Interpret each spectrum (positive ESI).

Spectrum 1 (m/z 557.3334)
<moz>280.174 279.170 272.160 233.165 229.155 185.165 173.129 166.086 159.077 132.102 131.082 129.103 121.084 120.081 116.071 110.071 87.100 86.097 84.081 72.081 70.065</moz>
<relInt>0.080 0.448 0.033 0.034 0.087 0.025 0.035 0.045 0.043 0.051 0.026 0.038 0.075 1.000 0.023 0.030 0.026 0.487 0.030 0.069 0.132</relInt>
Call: Best ion formula, uncertain: C30H45N4O6+. (p = 0.86). Elutes at 156 s.
Peak formulas, by exact mass: 279.170: C15H23N2O3+; 229.155: C11H21N2O3+; 166.086: C9H12NO2+; 159.077: C6H11N2O3+; 132.102: C6H14NO2+; 120.081: C8H10N+; 86.097: C5H12N+; 72.081: C4H10N+; 70.065: C4H8N+
Candidates for C15H22N2O3 [2M+H]+, with the chance of each: H-Leu-Phe-OH, CC(C)CC(N)C(=O)NC(Cc1ccccc1)C(=O)O, p=30%; H-Phe-Leu-OH, CC(C)CC(NC(=O)C(N)Cc1ccccc1)C(=O)O, p=12%; H-Ile-Phe, CCC(C)C(N)C(=O)NC(Cc1ccccc1)C(=O)O, p=8%; Phenylalanylisoleucine, CCC(C)C(NC(=O)C(N)Cc1ccccc1)C(=O)O, p=7%; not listed, p=43%

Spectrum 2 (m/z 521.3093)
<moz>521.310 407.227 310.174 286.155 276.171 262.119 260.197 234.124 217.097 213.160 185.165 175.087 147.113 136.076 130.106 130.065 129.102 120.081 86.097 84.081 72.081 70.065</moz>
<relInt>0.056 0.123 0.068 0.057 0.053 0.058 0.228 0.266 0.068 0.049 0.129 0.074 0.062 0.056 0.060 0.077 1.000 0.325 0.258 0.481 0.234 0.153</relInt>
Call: Fragments with one fitting formula: 147.113 C6H15N2O2+, 136.076 C8H10NO+, 130.065 C9H8N+, 129.102 C6H13N2O+, 120.081 C8H10N+, 86.097 C5H12N+, 84.081 C5H10N+, 72.081 C4H10N+, 70.065 C4H8N+. Elutes at 157 s.

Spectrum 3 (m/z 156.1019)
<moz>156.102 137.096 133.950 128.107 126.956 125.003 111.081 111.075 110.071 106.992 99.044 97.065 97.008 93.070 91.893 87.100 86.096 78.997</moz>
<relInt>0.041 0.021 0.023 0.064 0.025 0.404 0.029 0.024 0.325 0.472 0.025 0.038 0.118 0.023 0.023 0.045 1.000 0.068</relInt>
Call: Ion formula C8H14NO2+; adduct and structure open. Elutes at 147 s.

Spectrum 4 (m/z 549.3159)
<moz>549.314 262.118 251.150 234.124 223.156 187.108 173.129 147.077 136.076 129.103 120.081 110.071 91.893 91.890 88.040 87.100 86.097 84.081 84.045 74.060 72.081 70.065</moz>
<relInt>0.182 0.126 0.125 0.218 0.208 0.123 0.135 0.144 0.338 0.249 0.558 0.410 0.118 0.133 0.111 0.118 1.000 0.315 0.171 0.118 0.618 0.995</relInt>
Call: Fragments with one fitting formula: 173.129 C8H17N2O2+, 147.077 C5H11N2O3+, 136.076 C8H10NO+, 129.103 C6H13N2O+, 120.081 C8H10N+, 110.071 C5H8N3+, 88.040 C3H6NO2+, 86.097 C5H12N+, 84.081 C5H10N+, 84.045 C4H6NO+, 74.060 C3H8NO+, 72.081 C4H10N+, 70.065 C4H8N+. Elutes at 158 s.

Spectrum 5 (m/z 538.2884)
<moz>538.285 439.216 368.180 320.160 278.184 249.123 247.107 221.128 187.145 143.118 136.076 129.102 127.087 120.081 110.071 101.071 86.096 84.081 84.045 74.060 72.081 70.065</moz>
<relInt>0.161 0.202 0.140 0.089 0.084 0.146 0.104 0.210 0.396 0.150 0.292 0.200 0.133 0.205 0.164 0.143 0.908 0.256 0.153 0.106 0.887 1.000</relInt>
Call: Fragments with one fitting formula: 143.118 C7H15N2O+, 136.076 C8H10NO+, 129.102 C6H13N2O+, 127.087 C6H11N2O+, 120.081 C8H10N+, 110.071 C5H8N3+, 101.071 C4H9N2O+, 86.096 C5H12N+, 84.081 C5H10N+, 84.045 C4H6NO+, 74.060 C3H8NO+, 72.081 C4H10N+, 70.065 C4H8N+. Elutes at 147 s.

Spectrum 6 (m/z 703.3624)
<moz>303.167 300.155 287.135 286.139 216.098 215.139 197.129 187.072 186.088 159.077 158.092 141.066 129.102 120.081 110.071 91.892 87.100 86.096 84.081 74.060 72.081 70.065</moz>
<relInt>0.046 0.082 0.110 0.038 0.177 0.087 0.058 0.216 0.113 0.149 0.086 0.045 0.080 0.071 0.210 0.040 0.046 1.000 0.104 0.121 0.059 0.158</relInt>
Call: Fragments with one fitting formula: 159.077 C6H11N2O3+, 158.092 C6H12N3O2+, 129.102 C6H13N2O+, 120.081 C8H10N+, 110.071 C5H8N3+, 86.096 C5H12N+, 84.081 C5H10N+, 74.060 C3H8NO+, 72.081 C4H10N+, 70.065 C4H8N+. Elutes at 154 s.

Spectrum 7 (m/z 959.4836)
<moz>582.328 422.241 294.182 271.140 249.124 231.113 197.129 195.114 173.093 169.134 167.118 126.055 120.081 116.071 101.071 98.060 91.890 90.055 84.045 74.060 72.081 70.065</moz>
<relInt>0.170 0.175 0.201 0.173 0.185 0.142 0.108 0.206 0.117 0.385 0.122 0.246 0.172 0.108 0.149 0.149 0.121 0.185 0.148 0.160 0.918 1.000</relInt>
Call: Fragments with one fitting formula: 173.093 C7H13N2O3+, 169.134 C9H17N2O+, 167.118 C9H15N2O+, 126.055 C6H8NO2+, 120.081 C8H10N+, 116.071 C5H10NO2+, 101.071 C4H9N2O+, 98.060 C5H8NO+, 90.055 C3H8NO2+, 84.045 C4H6NO+, 74.060 C3H8NO+, 72.081 C4H10N+, 70.065 C4H8N+. Elutes at 161 s.

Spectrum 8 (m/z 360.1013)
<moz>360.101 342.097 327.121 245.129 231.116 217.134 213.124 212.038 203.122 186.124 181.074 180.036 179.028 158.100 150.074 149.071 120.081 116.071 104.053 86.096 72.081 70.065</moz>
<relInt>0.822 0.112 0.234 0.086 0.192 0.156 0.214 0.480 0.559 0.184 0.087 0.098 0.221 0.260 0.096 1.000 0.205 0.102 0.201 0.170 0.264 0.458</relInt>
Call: [M+H]+ of C17H17N3O4S, probably Omeprazole sulfide 5-carboxylic acid, COc1ccc2nc(SCc3ncc(C(=O)O)c(OC)c3C)[nH]c2c1. (p = 0.87). Elutes at 160 s.
Peak formulas, by exact mass: 360.101: C17H18N3O4S+ (precursor); 327.121: C17H17N3O4+•; 245.129: C14H17N2O2+; 212.038: C9H10NO3S+ (piece *SCc1ncc(C(=O)O)c(OC)c1C); 179.028: C8H7N2OS+ (piece *Sc1nc2ccc(OC)cc2[nH]1); 149.071: C8H9N2O+ (piece *c1nc2ccc(OC)cc2[nH]1); 120.081: C8H10N+; 116.071: C5H10NO2+; 104.053: C4H10NS+; 86.096: C5H12N+; 72.081: C4H10N+; 70.065: C4H8N+
Candidates for C17H17N3O4S [M+H]+, with the chance of each: Omeprazole sulfide 5-carboxylic acid, COc1ccc2nc(SCc3ncc(C(=O)O)c(OC)c3C)[nH]c2c1, p=87%; not listed, p=13%

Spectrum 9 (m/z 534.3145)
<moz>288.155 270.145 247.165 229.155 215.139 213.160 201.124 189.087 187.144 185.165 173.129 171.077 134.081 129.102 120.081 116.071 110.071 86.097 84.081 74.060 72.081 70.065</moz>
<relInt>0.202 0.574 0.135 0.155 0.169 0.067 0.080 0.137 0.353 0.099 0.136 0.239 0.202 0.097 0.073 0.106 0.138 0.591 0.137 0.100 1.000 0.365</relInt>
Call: Fragments with one fitting formula: 173.129 C8H17N2O2+, 171.077 C7H11N2O3+, 134.081 C5H12NO3+, 129.102 C6H13N2O+, 120.081 C8H10N+, 116.071 C5H10NO2+, 110.071 C5H8N3+, 86.097 C5H12N+, 84.081 C5H10N+, 74.060 C3H8NO+, 72.081 C4H10N+, 70.065 C4H8N+. Elutes at 148 s.

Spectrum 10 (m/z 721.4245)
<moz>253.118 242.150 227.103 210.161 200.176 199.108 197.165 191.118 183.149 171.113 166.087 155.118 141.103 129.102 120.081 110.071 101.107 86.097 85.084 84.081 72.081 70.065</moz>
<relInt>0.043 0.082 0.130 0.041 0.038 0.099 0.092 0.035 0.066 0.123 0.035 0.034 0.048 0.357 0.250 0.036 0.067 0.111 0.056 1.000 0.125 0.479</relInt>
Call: Best ion formula, uncertain: C34H57N8O9+. (p = 0.53). Elutes at 153 s.
Peak formulas, by exact mass: 253.118: C12H17N2O4+; 242.150: C11H20N3O3+; 227.103: C10H15N2O4+; 210.161: C11H20N3O+; 199.108: C9H15N2O3+; 197.165: C11H21N2O+; 183.149: C10H19N2O+; 171.113: C8H15N2O2+; 141.103: C7H13N2O+; 129.102: C6H13N2O+; 120.081: C8H10N+; 101.107: C5H13N2+; 86.097: C5H12N+; 84.081: C5H10N+; 72.081: C4H10N+; 70.065: C4H8N+

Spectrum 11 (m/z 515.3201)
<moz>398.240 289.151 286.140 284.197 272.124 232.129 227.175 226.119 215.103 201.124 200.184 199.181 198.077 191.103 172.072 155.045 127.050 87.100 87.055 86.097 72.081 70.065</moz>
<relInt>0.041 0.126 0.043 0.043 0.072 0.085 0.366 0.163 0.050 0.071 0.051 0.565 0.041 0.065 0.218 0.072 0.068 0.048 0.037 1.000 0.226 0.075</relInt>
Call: Best ion formula, uncertain: C23H43N6O7+. The call may need more than this one scan. (p = 0.59). Elutes at 157 s.
Peak formulas, by exact mass: 398.240: C18H32N5O5+; 289.151: C11H21N4O5+; 286.140: C12H20N3O5+; 284.197: C14H26N3O3+; 272.124: C11H18N3O5+; 232.129: C9H18N3O4+; 227.175: C12H23N2O2+; 226.119: C10H16N3O3+; 215.103: C9H15N2O4+; 201.124: C9H17N2O3+; 199.181: C11H23N2O+; 198.077: C9H12NO4+; 191.103: C7H15N2O4+; 172.072: C6H10N3O3+; 155.045: C6H7N2O3+; 127.050: C5H7N2O2+; 86.097: C5H12N+; 72.081: C4H10N+; 70.065: C4H8N+

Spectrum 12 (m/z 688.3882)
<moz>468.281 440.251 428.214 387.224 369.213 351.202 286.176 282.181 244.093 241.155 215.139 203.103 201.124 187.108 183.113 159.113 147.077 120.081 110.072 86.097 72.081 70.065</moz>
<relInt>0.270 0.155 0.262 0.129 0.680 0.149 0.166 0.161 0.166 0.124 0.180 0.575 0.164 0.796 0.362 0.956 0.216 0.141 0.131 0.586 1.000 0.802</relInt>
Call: Fragments with one fitting formula: 159.113 C7H15N2O2+, 147.077 C5H11N2O3+, 120.081 C8H10N+, 110.072 C5H8N3+, 86.097 C5H12N+, 72.081 C4H10N+, 70.065 C4H8N+. Elutes at 148 s.

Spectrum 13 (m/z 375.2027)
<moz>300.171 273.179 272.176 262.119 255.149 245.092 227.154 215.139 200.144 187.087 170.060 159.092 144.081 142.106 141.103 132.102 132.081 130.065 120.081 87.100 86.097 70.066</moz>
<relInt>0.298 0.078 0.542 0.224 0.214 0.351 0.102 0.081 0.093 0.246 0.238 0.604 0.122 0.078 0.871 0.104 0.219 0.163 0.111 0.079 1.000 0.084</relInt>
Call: Tentatively CCC(C)C(N)C(=O)NC(Cc1c[nH]c2ccccc12)C(=O)NCC(=O)O or a related isomer (C19H26N4O4, [M+H]+). Class: Polypeptides. (p = 0.52). Elutes at 155 s.
Peak formulas, by exact mass: 300.171: C17H22N3O2+ (loss of C2H5NO2); 272.176: C16H22N3O+; 262.119: C13H16N3O3+; 255.149: C16H19N2O+; 245.092: C13H13N2O3+; 227.154: C15H19N2+; 215.139: C10H19N2O3+; 200.144: C14H18N+; 187.087: C11H11N2O+; 170.060: C11H8NO+; 159.092: C10H11N2+; 144.081: C10H10N+; 141.103: C7H13N2O+; 132.102: C6H14NO2+; 132.081: C9H10N+; 130.065: C9H8N+; 120.081: C8H10N+; 86.097: C5H12N+; 70.066: C4H8N+
Candidates for C19H26N4O4 [M+H]+, with the chance of each: CC(C)CC(N)C(=O)NC(Cc1c[nH]c2ccccc12)C(=O)NCC(=O)O, p=30%; CCC(C)C(N)C(=O)NC(Cc1c[nH]c2ccccc12)C(=O)NCC(=O)O, p=8%; not listed, p=62%

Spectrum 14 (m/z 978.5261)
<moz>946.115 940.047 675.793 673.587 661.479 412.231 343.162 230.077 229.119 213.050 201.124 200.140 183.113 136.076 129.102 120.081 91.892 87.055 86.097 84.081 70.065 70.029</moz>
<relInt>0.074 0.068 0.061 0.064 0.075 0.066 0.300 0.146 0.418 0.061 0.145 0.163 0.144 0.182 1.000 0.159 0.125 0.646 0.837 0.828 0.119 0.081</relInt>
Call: Fragments with one fitting formula: 136.076 C8H10NO+, 129.102 C6H13N2O+, 120.081 C8H10N+, 87.055 C3H7N2O+, 86.097 C5H12N+, 84.081 C5H10N+, 70.065 C4H8N+, 70.029 C3H4NO+. Elutes at 157 s.

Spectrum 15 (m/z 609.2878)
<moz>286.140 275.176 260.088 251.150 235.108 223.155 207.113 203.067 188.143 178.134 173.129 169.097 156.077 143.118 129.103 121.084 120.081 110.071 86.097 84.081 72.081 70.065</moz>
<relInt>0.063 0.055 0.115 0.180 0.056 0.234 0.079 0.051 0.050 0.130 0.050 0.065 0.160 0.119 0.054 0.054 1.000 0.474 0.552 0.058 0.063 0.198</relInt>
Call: Fragments with one fitting formula: 173.129 C8H17N2O2+, 169.097 C8H13N2O2+, 156.077 C6H10N3O2+, 143.118 C7H15N2O+, 129.103 C6H13N2O+, 120.081 C8H10N+, 110.071 C5H8N3+, 86.097 C5H12N+, 84.081 C5H10N+, 72.081 C4H10N+, 70.065 C4H8N+. Ranked ion formulas (unconfirmed): C27H41N6O10+ 0.21. Elutes at 152 s.

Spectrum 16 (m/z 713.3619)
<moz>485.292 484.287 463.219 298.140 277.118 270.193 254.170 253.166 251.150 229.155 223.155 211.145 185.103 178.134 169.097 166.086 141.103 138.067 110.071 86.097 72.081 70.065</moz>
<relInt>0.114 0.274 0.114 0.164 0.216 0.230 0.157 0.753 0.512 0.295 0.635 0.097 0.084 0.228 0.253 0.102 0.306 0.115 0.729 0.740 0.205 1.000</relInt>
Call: Best ion formula, uncertain: C34H49N8O9+. (p = 0.55). Elutes at 158 s.
Peak formulas, by exact mass: 484.287: C21H38N7O6+; 463.219: C22H31N4O7+; 298.140: C13H20N3O5+; 277.118: C14H17N2O4+; 270.193: C12H24N5O2+; 253.166: C12H21N4O2+; 251.150: C12H19N4O2+; 229.155: C11H21N2O3+; 223.155: C11H19N4O+; 211.145: C11H19N2O2+; 185.103: C7H13N4O2+; 178.134: C10H16N3+; 169.097: C8H13N2O2+; 166.086: C9H12NO2+; 141.103: C7H13N2O+; 138.067: C6H8N3O+; 110.071: C5H8N3+; 86.097: C5H12N+; 72.081: C4H10N+; 70.065: C4H8N+

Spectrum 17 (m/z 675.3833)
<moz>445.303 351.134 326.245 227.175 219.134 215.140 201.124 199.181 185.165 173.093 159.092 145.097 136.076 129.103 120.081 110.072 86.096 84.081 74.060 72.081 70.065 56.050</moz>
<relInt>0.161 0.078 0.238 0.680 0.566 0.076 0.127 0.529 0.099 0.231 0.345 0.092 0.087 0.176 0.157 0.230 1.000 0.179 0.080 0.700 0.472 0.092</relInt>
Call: Fragments with one fitting formula: 173.093 C7H13N2O3+, 159.092 C10H11N2+, 145.097 C6H13N2O2+, 136.076 C8H10NO+, 129.103 C6H13N2O+, 120.081 C8H10N+, 110.072 C5H8N3+, 86.096 C5H12N+, 84.081 C5H10N+, 74.060 C3H8NO+, 72.081 C4H10N+, 70.065 C4H8N+, 56.050 C3H6N+. Elutes at 150 s.

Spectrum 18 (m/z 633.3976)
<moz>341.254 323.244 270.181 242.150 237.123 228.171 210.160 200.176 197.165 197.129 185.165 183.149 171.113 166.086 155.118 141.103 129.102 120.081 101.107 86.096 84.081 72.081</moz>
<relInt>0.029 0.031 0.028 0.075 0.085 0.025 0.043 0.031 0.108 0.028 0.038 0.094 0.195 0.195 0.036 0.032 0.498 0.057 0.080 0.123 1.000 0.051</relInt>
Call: Best ion formula, uncertain: C32H53N6O7+. (p = 0.53). Elutes at 160 s.
Peak formulas, by exact mass: 242.150: C11H20N3O3+; 237.123: C12H17N2O3+; 210.160: C11H20N3O+; 197.165: C11H21N2O+; 183.149: C10H19N2O+; 171.113: C8H15N2O2+; 166.086: C9H12NO2+; 129.102: C6H13N2O+; 120.081: C8H10N+; 101.107: C5H13N2+; 86.096: C5H12N+; 84.081: C5H10N+; 72.081: C4H10N+
Candidates for C32H49N5O7 [M+NH4]+, with the chance of each: Cc1cc(=O)oc2cc(NC(=O)C(CCCCN)NC(=O)C(CC(C)C)NC(=O)C(NC(=O)OC(C)(C)C)C(C)C)ccc12, p=30%; not listed, p=70%

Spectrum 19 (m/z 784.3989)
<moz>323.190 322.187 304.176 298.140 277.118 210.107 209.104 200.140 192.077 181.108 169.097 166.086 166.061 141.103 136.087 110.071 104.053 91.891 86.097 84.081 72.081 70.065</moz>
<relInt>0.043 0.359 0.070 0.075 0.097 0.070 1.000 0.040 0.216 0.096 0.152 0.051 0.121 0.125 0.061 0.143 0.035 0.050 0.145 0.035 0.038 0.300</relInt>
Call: Fragments with one fitting formula: 169.097 C8H13N2O2+, 141.103 C7H13N2O+, 136.087 C7H10N3+, 110.071 C5H8N3+, 86.097 C5H12N+, 70.065 C4H8N+. Elutes at 161 s.

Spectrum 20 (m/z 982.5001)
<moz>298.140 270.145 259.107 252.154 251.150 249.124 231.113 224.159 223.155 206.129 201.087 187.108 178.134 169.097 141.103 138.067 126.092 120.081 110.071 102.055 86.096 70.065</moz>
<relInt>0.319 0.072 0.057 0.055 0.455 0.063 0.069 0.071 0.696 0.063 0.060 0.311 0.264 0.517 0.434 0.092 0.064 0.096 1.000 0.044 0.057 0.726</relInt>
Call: Fragments with one fitting formula: 169.097 C8H13N2O2+, 141.103 C7H13N2O+, 138.067 C6H8N3O+, 126.092 C7H12NO+, 120.081 C8H10N+, 110.071 C5H8N3+, 86.096 C5H12N+, 70.065 C4H8N+. Elutes at 159 s.

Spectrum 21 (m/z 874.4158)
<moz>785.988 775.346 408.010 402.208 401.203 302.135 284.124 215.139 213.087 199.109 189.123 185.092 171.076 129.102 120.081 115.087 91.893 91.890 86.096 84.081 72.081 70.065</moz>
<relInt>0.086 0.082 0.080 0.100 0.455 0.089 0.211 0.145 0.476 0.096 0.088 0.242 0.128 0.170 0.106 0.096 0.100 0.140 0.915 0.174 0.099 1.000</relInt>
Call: Best ion formula, uncertain: C36H60N9O16+. This scan alone may not settle the call. (p = 0.79). Elutes at 152 s.
Peak formulas, by exact mass: 775.346: C31H51N8O15+ (loss of C5H9NO); 302.135: C12H20N3O6+; 284.124: C12H18N3O5+; 215.139: C10H19N2O3+; 213.087: C9H13N2O4+; 199.109: C9H15N2O3+; 189.123: C8H17N2O3+; 185.092: C8H13N2O3+; 171.076: C7H11N2O3+; 129.102: C6H13N2O+; 120.081: C8H10N+; 115.087: C5H11N2O+; 86.096: C5H12N+; 84.081: C5H10N+; 72.081: C4H10N+; 70.065: C4H8N+

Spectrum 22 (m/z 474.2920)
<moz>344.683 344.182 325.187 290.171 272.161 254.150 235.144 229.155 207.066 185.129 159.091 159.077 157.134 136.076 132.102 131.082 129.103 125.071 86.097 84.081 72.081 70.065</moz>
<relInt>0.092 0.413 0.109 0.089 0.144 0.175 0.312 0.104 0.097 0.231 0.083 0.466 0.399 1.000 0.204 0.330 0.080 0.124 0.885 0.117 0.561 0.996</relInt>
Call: Best ion formula, uncertain: C21H40N5O7+. (p = 0.66). Elutes at 157 s.
Peak formulas, by exact mass: 344.182: C15H26N3O6+; 325.187: C15H25N4O4+; 290.171: C12H24N3O5+; 272.161: C12H22N3O4+; 254.150: C12H20N3O3+; 235.144: C13H19N2O2+; 229.155: C11H21N2O3+; 207.066: C11H11O4+; 185.129: C9H17N2O2+; 159.091: C10H11N2+; 159.077: C6H11N2O3+; 157.134: C8H17N2O+; 136.076: C8H10NO+; 132.102: C6H14NO2+; 131.082: C5H11N2O2+; 129.103: C6H13N2O+; 125.071: C6H9N2O+; 86.097: C5H12N+; 84.081: C5H10N+; 72.081: C4H10N+; 70.065: C4H8N+

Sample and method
Species: Homo sapiens
MS platform: Q Exactive
Preparation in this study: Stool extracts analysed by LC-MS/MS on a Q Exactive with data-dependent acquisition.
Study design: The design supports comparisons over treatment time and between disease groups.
Clinical group: Crohn's disease
Time: week 2
Material: feces
Title: Untargeted Metabolomics Samples UCSD
